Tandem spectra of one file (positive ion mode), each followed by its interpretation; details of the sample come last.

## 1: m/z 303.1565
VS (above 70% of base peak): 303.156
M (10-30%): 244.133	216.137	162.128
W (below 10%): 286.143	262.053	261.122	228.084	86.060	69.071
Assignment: Low-mass fragments fit 162.128 C11H16N+, 86.060 C4H8NO+, 69.071 C5H9+. Formula: undetermined. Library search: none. Retention time: 11.4 min.

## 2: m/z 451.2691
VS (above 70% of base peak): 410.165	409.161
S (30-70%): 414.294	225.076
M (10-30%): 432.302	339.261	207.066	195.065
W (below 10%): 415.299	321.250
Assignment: Ion formula probably C25H39O7+. This ion alone may not settle the call. Much of the strong signal is not assigned to this ion. Retention time: 11.4 min.

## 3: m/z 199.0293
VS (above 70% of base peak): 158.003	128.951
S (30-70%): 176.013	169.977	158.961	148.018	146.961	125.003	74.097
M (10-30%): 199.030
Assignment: Reads as iron adduct ion (FeC7H13NO2+). (p = 0.97). Retention time: 11.4 min.

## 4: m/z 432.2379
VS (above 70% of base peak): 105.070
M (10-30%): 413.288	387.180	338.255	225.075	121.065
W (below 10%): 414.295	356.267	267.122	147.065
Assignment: Ion formula probably C24H34NO6+. (p = 0.85). Retention time: 11.4 min.
Peaks: m/z 105.070 C8H9+ | m/z 121.065 C8H9O+ | m/z 147.065 C6H11O4+ | m/z 225.075 C11H13O5+ | m/z 267.122 C14H19O5+ | m/z 387.180 C22H27O6+ (C2H7N lost)

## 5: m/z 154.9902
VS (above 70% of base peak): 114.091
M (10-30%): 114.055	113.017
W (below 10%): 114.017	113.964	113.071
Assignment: Formula: undetermined. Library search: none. Retention time: 11.5 min.

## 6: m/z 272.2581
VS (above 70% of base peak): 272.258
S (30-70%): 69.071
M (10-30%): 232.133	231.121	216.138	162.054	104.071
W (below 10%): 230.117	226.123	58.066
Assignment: The ion is C16H34NO2+. Retention time: 11.5 min.

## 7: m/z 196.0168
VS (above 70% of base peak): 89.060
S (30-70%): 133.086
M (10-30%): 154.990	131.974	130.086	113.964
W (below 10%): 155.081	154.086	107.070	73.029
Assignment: Formula: undetermined. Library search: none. Retention time: 11.5 min.

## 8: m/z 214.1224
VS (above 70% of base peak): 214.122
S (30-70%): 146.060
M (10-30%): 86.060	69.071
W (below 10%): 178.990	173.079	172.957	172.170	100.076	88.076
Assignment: C14H16NO+; most likely C14H15NO as [M+H]+. No structure assigned. (p = 0.84). Retention time: 11.5 min.
Ranked candidates for C14H15NO [M+H]+: 6-(3-methylbut-2-enyl)-1H-indole-3-carbaldehyde, CC(C)=CCc1ccc2c(C=O)c[nH]c2c1 0.07 | 1-(3-methylbut-2-enyl)indole-3-carbaldehyde, CC(C)=CCn1cc(C=O)c2ccccc21 0.05 | 2-(2-methyl-3-en-2-yl)-1H-indole-3-carbaldehyde, C=CC(C)(C)c1[nH]c2ccccc2c1C=O 0.04 | none of these 0.84
Peaks: m/z 69.071 C5H9+ | m/z 86.060 C4H8NO+ | m/z 88.076 C4H10NO+ | m/z 100.076 C5H10NO+ | m/z 146.060 C9H8NO+ (C5H8 lost) | m/z 214.122 C14H16NO+ (precursor)

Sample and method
The study covers: Maribacter ulvicola strain DSM 15366, Algoriphagus sp. PR1, Zobellia uliginosa, Labrenzia sp. 011
Preparation in this study: Cultures in marine broth; SPE extraction eluted with 20, 50 and 100% methanol; analysed by high-resolution ESI LC-MS/MS.
Extract: SPE with methanol steps (20, 50, 100%)
Medium: marine broth
Study: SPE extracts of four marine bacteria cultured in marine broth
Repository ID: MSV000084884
